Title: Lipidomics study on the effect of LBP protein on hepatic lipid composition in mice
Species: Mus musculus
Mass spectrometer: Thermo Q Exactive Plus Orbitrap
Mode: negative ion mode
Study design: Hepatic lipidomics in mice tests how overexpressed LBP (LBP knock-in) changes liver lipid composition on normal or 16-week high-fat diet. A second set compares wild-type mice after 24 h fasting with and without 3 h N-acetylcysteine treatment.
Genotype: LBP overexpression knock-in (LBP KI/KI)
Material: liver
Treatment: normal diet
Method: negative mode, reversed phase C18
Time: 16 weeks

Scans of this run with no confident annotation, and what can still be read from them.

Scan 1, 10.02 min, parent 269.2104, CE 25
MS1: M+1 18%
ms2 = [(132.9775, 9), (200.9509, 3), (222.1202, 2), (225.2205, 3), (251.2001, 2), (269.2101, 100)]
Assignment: Best ion formula, uncertain: C16H29O3-.

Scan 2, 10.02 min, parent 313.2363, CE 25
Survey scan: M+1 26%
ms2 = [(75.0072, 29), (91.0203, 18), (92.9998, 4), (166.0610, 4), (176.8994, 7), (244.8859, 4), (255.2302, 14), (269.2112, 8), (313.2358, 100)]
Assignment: Best ion formula, uncertain: C18H33O4-. This scan alone may not settle the call.

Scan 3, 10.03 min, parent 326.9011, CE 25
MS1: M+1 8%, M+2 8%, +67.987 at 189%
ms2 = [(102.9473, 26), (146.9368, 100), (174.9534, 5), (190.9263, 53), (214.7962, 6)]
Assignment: Reads as inorganic or metal-containing ion. Estimated probability 0.80.

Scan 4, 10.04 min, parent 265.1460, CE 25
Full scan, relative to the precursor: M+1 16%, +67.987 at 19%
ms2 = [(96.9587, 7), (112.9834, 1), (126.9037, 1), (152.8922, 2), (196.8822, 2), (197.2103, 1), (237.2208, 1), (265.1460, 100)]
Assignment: Reads as inorganic or metal-containing ion. Estimated probability 0.80.

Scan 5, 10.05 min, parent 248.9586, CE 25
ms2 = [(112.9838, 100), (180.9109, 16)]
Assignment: Reads as inorganic or metal-containing ion. This scan alone may not settle the call. Estimated probability 0.78. The spectrum may be mixed.

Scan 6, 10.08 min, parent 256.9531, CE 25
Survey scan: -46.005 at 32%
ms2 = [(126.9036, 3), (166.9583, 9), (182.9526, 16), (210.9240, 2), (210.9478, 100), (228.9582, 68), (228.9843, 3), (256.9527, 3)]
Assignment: Reads as inorganic or metal-containing ion. Estimated probability 0.80.

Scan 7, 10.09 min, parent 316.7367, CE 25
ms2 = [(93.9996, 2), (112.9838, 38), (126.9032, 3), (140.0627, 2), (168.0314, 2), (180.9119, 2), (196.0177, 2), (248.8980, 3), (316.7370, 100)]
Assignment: Reads as inorganic or metal-containing ion. Estimated probability 0.80. The spectrum may be mixed.

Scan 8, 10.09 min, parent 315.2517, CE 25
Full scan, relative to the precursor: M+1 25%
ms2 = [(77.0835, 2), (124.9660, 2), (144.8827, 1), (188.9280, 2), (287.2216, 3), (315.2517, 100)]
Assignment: Best ion formula, uncertain: C18H35O4-.

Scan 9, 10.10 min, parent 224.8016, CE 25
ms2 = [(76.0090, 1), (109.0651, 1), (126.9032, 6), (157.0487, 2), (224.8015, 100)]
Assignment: Reads as inorganic or metal-containing ion. This scan alone may not settle the call. Estimated probability 0.78.

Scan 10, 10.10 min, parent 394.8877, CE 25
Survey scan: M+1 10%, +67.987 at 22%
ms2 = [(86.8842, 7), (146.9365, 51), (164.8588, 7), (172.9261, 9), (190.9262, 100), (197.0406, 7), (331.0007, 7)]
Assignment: Reads as inorganic or metal-containing ion. This scan alone may not settle the call. Estimated probability 0.78.

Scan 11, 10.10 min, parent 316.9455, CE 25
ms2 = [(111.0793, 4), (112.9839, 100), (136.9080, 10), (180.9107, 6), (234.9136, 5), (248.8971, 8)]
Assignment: Reads as inorganic or metal-containing ion. Estimated probability 0.80. The spectrum may be mixed.

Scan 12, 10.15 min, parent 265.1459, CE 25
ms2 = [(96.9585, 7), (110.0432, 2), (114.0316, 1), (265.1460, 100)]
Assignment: Reads as inorganic or metal-containing ion. This scan alone may not settle the call. Estimated probability 0.78.

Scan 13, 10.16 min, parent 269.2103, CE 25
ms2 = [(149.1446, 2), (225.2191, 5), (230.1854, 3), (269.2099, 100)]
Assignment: Composition C16H29O3-; not identified further. This scan alone may not settle the call.

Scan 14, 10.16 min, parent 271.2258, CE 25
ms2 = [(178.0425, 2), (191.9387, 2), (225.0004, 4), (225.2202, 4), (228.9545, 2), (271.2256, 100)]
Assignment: Best ion formula, uncertain: C16H31O3-.

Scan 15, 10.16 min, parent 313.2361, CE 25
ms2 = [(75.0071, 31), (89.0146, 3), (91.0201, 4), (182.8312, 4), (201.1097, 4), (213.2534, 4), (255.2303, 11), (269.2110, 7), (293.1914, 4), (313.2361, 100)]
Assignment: Likely formula C18H34O4 ([M-H]-, ion C18H33O4-).

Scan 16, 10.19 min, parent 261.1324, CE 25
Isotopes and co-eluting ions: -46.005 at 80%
ms2 = [(94.9894, 4), (110.9217, 4), (125.0955, 35, "C8H13O-"), (174.0726, 4), (178.1663, 4), (187.0956, 100, "C9H15O4-"), (213.1602, 4), (231.0730, 4), (261.1334, 53, "precursor")]
Assignment: Best ion formula, uncertain: C12H21O6-. Estimated probability 0.51.

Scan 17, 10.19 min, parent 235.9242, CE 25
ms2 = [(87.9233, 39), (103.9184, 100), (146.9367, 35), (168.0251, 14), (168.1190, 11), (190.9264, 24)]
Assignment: Reads as inorganic or metal-containing ion. Estimated probability 0.80.

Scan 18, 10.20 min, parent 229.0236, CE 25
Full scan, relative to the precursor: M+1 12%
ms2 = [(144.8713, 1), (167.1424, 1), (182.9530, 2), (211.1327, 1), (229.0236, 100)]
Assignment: Reads as inorganic or metal-containing ion. This scan alone may not settle the call. Estimated probability 0.78.

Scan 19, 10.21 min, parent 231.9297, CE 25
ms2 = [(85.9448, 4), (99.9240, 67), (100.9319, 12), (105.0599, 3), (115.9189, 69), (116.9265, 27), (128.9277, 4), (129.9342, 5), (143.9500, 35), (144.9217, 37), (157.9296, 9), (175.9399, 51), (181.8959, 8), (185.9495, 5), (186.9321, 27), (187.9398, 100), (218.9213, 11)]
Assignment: Reads as inorganic or metal-containing ion. Estimated probability 0.80.

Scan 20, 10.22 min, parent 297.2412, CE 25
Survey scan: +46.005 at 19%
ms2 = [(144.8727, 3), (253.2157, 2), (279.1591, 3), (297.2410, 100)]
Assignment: Best ion formula, uncertain: C18H33O3-. This scan alone may not settle the call.

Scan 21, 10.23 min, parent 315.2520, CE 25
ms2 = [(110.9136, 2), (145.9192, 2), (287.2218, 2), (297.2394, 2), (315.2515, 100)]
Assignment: Likely formula C18H36O4 ([M-H]-, ion C18H35O4-).

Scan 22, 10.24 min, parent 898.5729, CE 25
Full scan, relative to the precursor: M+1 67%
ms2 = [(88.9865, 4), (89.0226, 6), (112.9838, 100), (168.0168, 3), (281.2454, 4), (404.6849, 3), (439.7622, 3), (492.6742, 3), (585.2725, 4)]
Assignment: Best ion formula, uncertain: C48H85NO12P-. This scan alone may not settle the call. Some main peaks are unassigned, so the spectrum may be mixed.

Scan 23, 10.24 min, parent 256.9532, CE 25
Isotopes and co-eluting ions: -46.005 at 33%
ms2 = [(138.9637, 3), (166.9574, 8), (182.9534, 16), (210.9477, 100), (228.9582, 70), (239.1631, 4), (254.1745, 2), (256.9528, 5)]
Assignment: Reads as inorganic or metal-containing ion. Estimated probability 0.80.

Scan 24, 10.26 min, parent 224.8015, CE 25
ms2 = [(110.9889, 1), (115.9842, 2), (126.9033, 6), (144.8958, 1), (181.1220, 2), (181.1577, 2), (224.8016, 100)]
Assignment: Reads as inorganic or metal-containing ion. This scan alone may not settle the call. Estimated probability 0.78.

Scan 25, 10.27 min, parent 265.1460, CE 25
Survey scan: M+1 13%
ms2 = [(93.0500, 1), (96.9584, 5, "HO4S-"), (152.8917, 1), (168.0424, 1), (230.1883, 2), (265.1460, 100, "precursor")]
Assignment: Likely Dodecyl sulfate, CCCCCCCCCCCCOS(=O)(=O)O or a close isomer (C12H26O4S, [M-H]-). Class: Organic sulfuric acids and derivatives. This scan alone may not settle the call. Estimated probability 0.73.
Chance of each structure for C12H26O4S [M-H]-: 73% Dodecyl sulfate, CCCCCCCCCCCCOS(=O)(=O)O | 27% not listed
